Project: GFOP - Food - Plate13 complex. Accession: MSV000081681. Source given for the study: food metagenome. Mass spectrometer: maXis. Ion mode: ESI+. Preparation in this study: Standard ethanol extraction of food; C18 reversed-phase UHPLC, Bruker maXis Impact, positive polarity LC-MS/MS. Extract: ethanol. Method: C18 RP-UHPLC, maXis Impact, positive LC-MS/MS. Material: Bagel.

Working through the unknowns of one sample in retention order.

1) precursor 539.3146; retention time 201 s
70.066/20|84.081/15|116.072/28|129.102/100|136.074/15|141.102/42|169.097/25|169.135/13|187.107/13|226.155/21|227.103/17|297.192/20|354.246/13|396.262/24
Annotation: Low-mass fragments fit 169.097 C8H13N2O2+, 141.102 C7H13N2O+, 84.081 C5H10N+.

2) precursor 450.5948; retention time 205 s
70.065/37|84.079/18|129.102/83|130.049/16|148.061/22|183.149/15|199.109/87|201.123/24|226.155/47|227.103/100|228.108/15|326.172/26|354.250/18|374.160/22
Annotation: Low-mass fragments fit 130.049 C5H8NO3+, 129.102 C6H13N2O+, 70.065 C4H8N+.

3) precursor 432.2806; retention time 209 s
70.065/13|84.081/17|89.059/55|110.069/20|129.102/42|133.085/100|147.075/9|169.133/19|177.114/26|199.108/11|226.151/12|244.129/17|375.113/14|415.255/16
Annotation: Best ion formula, uncertain: C18H42NO10+. The call may need more than this one scan.
Peaks: 177.114: C11H15NO+•; 133.085: C6H13O3+; 89.059: C4H9O2+
